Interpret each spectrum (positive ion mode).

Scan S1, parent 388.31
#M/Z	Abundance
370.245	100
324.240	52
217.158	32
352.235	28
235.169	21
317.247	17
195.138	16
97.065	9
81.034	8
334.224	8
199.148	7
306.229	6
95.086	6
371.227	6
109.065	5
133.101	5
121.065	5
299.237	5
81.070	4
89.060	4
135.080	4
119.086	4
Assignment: Fragments with one fitting formula: 133.101 C10H13+, 109.065 C7H9O+, 97.065 C6H9O+, 95.086 C7H11+, 81.034 C5H5O+. Observed at 5.5 min.

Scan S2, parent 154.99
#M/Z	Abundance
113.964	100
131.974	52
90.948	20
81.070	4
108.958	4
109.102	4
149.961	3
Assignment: Probably not a sample metabolite as such: iron adduct ion, FeC4H7N2O+. Confidence 0.92. Observed at 5.5 min.

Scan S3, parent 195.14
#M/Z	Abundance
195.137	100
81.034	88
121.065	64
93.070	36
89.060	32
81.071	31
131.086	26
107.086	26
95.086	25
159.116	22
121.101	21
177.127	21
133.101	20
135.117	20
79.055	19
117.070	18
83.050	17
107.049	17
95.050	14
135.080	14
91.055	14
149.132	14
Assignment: Fragments with one fitting formula: 121.065 C8H9O+, 107.086 C8H11+, 107.049 C7H7O+, 95.086 C7H11+, 95.050 C6H7O+, 93.070 C7H9+, 91.055 C7H7+, 89.060 C4H9O2+, 83.050 C5H7O+, 81.071 C6H9+, 81.034 C5H5O+, 79.055 C6H7+. Observed at 5.5 min.

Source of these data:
Species: Homo sapiens
MS platform: Q Exactive
Method: Q Exactive
Material: feces
Study: AMG SeedGrant
Repository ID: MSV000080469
